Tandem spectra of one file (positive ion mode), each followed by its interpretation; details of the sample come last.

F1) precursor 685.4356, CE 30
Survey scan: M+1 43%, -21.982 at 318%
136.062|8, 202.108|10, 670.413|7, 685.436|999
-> Ion formula C42H63NaO4P+; adduct and structure open. This ion alone may not settle the call. Observed at 2.3 min.

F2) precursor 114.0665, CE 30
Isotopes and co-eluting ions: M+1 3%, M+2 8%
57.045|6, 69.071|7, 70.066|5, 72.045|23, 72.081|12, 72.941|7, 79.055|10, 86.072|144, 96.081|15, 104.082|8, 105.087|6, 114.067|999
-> [M+H]+ of C4H7N3O; a weak lead is Creatinine, CN1CC(=O)NC1=N or something close to it. Likely class: Carboxylic acids and derivatives. Observed at 2.4 min.
Candidates, with the chance of each: Creatinine, CN1CC(=O)NC1=N as [M+H]+ (0.27) | Creatine, CN(CC(=O)O)C(=N)N as [M+H-H2O]+ (0.07) | other (0.66)
Peaks: 114.067 C4H8N3O+ (precursor) | 86.072 C3H8N3+ loss of CO | 72.045 C3H6NO+ loss of CH2N2 | 57.045 C2H5N2+ loss of C2H3NO

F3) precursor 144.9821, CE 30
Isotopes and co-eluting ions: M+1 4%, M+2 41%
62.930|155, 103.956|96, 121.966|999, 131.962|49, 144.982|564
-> Reads as inorganic or metal-containing ion. Observed at 2.2 min.

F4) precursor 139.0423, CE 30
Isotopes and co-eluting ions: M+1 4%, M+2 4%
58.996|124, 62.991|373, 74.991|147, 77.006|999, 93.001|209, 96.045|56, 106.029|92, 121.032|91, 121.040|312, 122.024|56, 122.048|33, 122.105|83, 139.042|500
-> Neutral losses: C2H6O to 93.001. Observed at 2.3 min.

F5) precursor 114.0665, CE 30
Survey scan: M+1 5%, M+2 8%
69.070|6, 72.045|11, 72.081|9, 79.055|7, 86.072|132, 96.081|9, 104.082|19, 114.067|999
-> [M+H]+ of C4H7N3O; a weak lead is Creatinine, CN1CC(=O)NC1=N or something close to it. Likely class: Carboxylic acids and derivatives. Observed at 2.3 min.
Candidates, with the chance of each: Creatinine, CN1CC(=O)NC1=N as [M+H]+ (0.27) | Creatine, CN(CC(=O)O)C(=N)N as [M+H-H2O]+ (0.07) | other (0.66)
Peaks: 114.067 C4H8N3O+ (precursor) | 86.072 C3H8N3+ loss of CO | 72.045 C3H6NO+ loss of CH2N2

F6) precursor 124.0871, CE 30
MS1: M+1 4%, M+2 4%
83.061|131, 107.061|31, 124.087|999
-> Ion formula C6H10N3+; adduct and structure open. A better scan would help confirm this. Observed at 2.3 min.
Peaks: 124.087 C6H10N3+ (precursor) | 107.061 C6H7N2+ loss of NH3 | 83.061 C4H7N2+ loss of C2H3N

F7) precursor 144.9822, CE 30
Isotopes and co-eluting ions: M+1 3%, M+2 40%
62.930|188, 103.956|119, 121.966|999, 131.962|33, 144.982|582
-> Reads as inorganic or metal-containing ion. Observed at 2.1 min.

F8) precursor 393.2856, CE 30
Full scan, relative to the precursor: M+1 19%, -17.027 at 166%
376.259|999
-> Ion formula probably C21H37N4O3+. Observed at 2.1 min.
Candidates for C21H33N3O3 [M+NH4]+, with the chance of each: CC(C)(C)C(=O)Nc1cc(NC(=O)C(C)(C)C)cc(NC(=O)C(C)(C)C)c1 (0.50) | other (0.50)
Peaks: 376.259 C21H34N3O3+ loss of NH3

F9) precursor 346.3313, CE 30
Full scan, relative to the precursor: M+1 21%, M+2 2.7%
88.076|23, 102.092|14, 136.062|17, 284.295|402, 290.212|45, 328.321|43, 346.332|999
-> [M+H]+ of C20H43NO3; a weak lead is 2-[2-(2-hydroxyethoxy)ethyl-tetradecylamino]ethanol, CCCCCCCCCCCCCCN(CCO)CCOCCO or something close to it. Likely class: Organonitrogen compounds. Observed at 2.3 min.
Candidates for C20H43NO3 [M+H]+, with the chance of each: 2-[2-(2-hydroxyethoxy)ethyl-tetradecylamino]ethanol, CCCCCCCCCCCCCCN(CCO)CCOCCO (0.65) | other (0.35)
Peaks: 346.332 C20H44NO3+ (precursor) | 328.321 C20H42NO2+ loss of H2O | 284.295 C18H38NO+ loss of C2H6O2 | 88.076 C4H10NO+

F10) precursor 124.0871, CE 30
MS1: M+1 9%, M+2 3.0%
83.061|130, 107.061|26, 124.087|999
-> Ion formula C6H10N3+; adduct and structure open. A better scan would help confirm this. Observed at 2.4 min.
Peaks: 124.087 C6H10N3+ (precursor) | 107.061 C6H7N2+ loss of NH3 | 83.061 C4H7N2+ loss of C2H3N

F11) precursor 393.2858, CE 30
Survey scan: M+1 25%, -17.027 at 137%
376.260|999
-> Ion formula probably C21H37N4O3+. Observed at 2.2 min.
Candidates for C21H33N3O3 [M+NH4]+, with the chance of each: CC(C)(C)C(=O)Nc1cc(NC(=O)C(C)(C)C)cc(NC(=O)C(C)(C)C)c1 (0.50) | other (0.50)
Peaks: 376.260 C21H34N3O3+ loss of NH3

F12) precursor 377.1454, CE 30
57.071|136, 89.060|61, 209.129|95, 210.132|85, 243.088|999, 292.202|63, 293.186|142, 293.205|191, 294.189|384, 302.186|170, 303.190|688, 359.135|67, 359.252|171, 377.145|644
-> Ion formula probably C17H21N4O6+. This spectrum alone may not be enough to confirm it. The spectrum may be mixed. Observed at 2.3 min.

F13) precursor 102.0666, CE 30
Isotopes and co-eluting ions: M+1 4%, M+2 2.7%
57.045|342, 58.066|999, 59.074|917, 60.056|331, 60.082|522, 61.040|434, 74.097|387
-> Ion formula probably C3H8N3O+. This spectrum alone may not be enough to confirm it. Observed at 2.3 min.

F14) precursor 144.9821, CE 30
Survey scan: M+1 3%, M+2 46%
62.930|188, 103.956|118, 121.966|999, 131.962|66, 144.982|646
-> Reads as inorganic or metal-containing ion. Observed at 2.3 min.

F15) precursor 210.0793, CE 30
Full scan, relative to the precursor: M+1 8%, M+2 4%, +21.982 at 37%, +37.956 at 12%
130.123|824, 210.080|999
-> Likely formula C7H15NO4S ([M+H]+, ion C7H16NO4S+). Observed at 2.4 min.
Peaks: 210.080 C7H16NO4S+ (precursor) | 130.123 C7H16NO+ loss of SO3

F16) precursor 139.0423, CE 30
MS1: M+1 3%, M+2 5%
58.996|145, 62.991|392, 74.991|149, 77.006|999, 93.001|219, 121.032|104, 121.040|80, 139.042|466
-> Neutral losses: H2O to 121.032, C2H6O to 93.001. Observed at 2.4 min.

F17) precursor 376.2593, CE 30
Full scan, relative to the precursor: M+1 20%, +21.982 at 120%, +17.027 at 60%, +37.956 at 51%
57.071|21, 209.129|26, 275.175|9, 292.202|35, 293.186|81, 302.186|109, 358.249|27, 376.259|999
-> [M+H]+ of C21H33N3O3, probably CC(C)(C)C(=O)Nc1cc(NC(=O)C(C)(C)C)cc(NC(=O)C(C)(C)C)c1. Observed at 2.3 min.
Candidates for C21H33N3O3 [M+H]+, with the chance of each: CC(C)(C)C(=O)Nc1cc(NC(=O)C(C)(C)C)cc(NC(=O)C(C)(C)C)c1 (0.76) | other (0.24)
Peaks: 376.259 C21H34N3O3+ (precursor) | 358.249 C21H32N3O2+ loss of H2O | 302.186 C17H24N3O2+ loss of C4H10O | 293.186 C16H25N2O3+ loss of C5H9N | 292.202 C16H26N3O2+ from *Nc1cc(NC(=O)C(C)(C)C)cc(NC(=O)C(C)(C)C)c1 | 275.175 C16H23N2O2+ from *c1cc(NC(=O)C(C)(C)C)cc(NC(=O)C(C)(C)C)c1 | 209.129 C11H17N2O2+ loss of C10H17NO | 57.071 C4H9+ from *C(C)(C)C

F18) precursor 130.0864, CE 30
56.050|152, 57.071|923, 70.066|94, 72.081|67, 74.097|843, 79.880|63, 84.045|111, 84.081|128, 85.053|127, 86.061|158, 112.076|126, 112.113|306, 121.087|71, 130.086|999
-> Likely formula C6H11NO2 ([M+H]+, ion C6H12NO2+). The spectrum may be mixed. Observed at 2.3 min.
Peaks: 130.086 C6H12NO2+ (precursor) | 112.076 C6H10NO+ loss of H2O | 86.061 C4H8NO+ loss of C2H4O | 84.081 C5H10N+ loss of CH2O2 | 84.045 C4H6NO+ loss of C2H6O | 74.097 C4H12N+ loss of C2O2 | 72.081 C4H10N+ loss of C2H2O2 | 70.066 C4H8N+ loss of C2H4O2 | 57.071 C4H9+ loss of C2H3NO2 | 56.050 C3H6N+ loss of C3H6O2

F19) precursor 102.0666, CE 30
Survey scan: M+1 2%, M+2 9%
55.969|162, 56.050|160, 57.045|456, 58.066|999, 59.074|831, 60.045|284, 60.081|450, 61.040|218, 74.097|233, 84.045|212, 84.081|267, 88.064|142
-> Ion formula probably C3H8N3O+. This spectrum alone may not be enough to confirm it. Observed at 2.2 min.

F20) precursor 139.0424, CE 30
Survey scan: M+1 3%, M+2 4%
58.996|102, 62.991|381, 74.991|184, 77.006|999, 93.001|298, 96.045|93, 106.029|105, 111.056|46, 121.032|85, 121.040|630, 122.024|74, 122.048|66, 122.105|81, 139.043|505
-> Neutral losses: C2H6O to 93.001. Observed at 2.2 min.

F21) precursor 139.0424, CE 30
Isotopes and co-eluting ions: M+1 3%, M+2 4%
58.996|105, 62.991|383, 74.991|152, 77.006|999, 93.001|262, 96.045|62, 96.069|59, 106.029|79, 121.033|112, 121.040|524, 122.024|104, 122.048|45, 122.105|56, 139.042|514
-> Neutral losses: H2O to 121.033, C2H6O to 93.001. Observed at 2.3 min.

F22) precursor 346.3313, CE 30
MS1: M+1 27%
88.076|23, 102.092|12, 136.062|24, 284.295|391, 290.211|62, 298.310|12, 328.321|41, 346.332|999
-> [M+H]+ of C20H43NO3; a weak lead is 2-[2-(2-hydroxyethoxy)ethyl-tetradecylamino]ethanol, CCCCCCCCCCCCCCN(CCO)CCOCCO or something close to it. Observed at 2.2 min.
Candidates for C20H43NO3 [M+H]+, with the chance of each: 2-[2-(2-hydroxyethoxy)ethyl-tetradecylamino]ethanol, CCCCCCCCCCCCCCN(CCO)CCOCCO (0.64) | other (0.36)
Peaks: 346.332 C20H44NO3+ (precursor) | 328.321 C20H42NO2+ loss of H2O | 284.295 C18H38NO+ loss of C2H6O2 | 88.076 C4H10NO+

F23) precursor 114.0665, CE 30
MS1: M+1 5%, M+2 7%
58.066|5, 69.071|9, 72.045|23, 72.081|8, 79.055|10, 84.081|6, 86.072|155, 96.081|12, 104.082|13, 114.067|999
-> [M+H]+ of C4H7N3O; a weak lead is Creatinine, CN1CC(=O)NC1=N or something close to it. Likely class: Carboxylic acids and derivatives. Observed at 2.1 min.
Candidates, with the chance of each: Creatinine, CN1CC(=O)NC1=N as [M+H]+ (0.27) | Creatine, CN(CC(=O)O)C(=N)N as [M+H-H2O]+ (0.07) | other (0.66)
Peaks: 114.067 C4H8N3O+ (precursor) | 86.072 C3H8N3+ loss of CO | 72.045 C3H6NO+ loss of CH2N2

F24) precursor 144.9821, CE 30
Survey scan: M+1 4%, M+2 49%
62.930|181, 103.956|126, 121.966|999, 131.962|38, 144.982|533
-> Reads as inorganic or metal-containing ion. Observed at 2.3 min.

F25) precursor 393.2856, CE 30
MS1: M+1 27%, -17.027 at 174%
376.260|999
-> Ion formula probably C21H37N4O3+. Observed at 2.2 min.
Candidates for C21H33N3O3 [M+NH4]+, with the chance of each: CC(C)(C)C(=O)Nc1cc(NC(=O)C(C)(C)C)cc(NC(=O)C(C)(C)C)c1 (0.50) | other (0.50)
Peaks: 376.260 C21H34N3O3+ loss of NH3

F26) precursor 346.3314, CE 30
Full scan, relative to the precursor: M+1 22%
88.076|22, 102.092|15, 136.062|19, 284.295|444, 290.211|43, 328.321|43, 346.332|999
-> [M+H]+ of C20H43NO3; a weak lead is 2-[2-(2-hydroxyethoxy)ethyl-tetradecylamino]ethanol, CCCCCCCCCCCCCCN(CCO)CCOCCO or something close to it. Likely class: Organonitrogen compounds. Observed at 2.4 min.
Candidates for C20H43NO3 [M+H]+, with the chance of each: 2-[2-(2-hydroxyethoxy)ethyl-tetradecylamino]ethanol, CCCCCCCCCCCCCCN(CCO)CCOCCO (0.65) | other (0.35)
Peaks: 346.332 C20H44NO3+ (precursor) | 328.321 C20H42NO2+ loss of H2O | 284.295 C18H38NO+ loss of C2H6O2 | 88.076 C4H10NO+

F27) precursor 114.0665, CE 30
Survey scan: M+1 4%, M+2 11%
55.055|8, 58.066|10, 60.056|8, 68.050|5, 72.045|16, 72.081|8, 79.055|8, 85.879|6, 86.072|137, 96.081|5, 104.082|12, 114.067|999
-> [M+H]+ of C4H7N3O; a weak lead is Creatinine, CN1CC(=O)NC1=N or something close to it. Likely class: Carboxylic acids and derivatives. Observed at 2.3 min.
Candidates, with the chance of each: Creatinine, CN1CC(=O)NC1=N as [M+H]+ (0.26) | Creatine, CN(CC(=O)O)C(=N)N as [M+H-H2O]+ (0.07) | other (0.67)
Peaks: 114.067 C4H8N3O+ (precursor) | 86.072 C3H8N3+ loss of CO | 72.045 C3H6NO+ loss of CH2N2 | 58.066 C3H8N+ loss of CN2O

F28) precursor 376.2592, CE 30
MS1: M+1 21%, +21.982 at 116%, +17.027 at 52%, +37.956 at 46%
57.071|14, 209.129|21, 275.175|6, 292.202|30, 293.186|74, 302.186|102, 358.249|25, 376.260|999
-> [M+H]+ of C21H33N3O3, probably CC(C)(C)C(=O)Nc1cc(NC(=O)C(C)(C)C)cc(NC(=O)C(C)(C)C)c1. Likely class: Benzene and substituted derivatives. Observed at 2.4 min.
Candidates for C21H33N3O3 [M+H]+, with the chance of each: CC(C)(C)C(=O)Nc1cc(NC(=O)C(C)(C)C)cc(NC(=O)C(C)(C)C)c1 (0.76) | other (0.24)
Peaks: 376.260 C21H34N3O3+ (precursor) | 358.249 C21H32N3O2+ loss of H2O | 302.186 C17H24N3O2+ loss of C4H10O | 293.186 C16H25N2O3+ loss of C5H9N | 292.202 C16H26N3O2+ from *Nc1cc(NC(=O)C(C)(C)C)cc(NC(=O)C(C)(C)C)c1 | 275.175 C16H23N2O2+ from *c1cc(NC(=O)C(C)(C)C)cc(NC(=O)C(C)(C)C)c1 | 209.129 C11H17N2O2+ loss of C10H17NO | 57.071 C4H9+ from *C(C)(C)C

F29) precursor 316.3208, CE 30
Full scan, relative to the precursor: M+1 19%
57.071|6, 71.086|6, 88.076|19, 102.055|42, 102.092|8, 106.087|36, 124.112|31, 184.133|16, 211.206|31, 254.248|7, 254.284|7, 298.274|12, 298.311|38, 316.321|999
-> Ion formula C19H42NO2+; adduct and structure open. Observed at 2.2 min.
Peaks: 316.321 C19H42NO2+ (precursor) | 298.311 C19H40NO+ loss of H2O | 254.284 C17H36N+ loss of C2H6O2 | 254.248 C16H32NO+ loss of C3H10O | 124.112 C8H14N+ loss of C11H28O2 | 106.087 C4H12NO2+ | 102.092 C5H12NO+ | 88.076 C4H10NO+ | 71.086 C5H11+ | 57.071 C4H9+

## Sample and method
Organism or sample type: Mus musculus
Mass spectrometer: Thermo Q Exactive HF-X Orbitrap
Method: HILIC positive mode
Material: Liver
Treatment: fed (control)
Genotype: wild type
Extract: acetonitrile/methanol/water 4/4/2
Data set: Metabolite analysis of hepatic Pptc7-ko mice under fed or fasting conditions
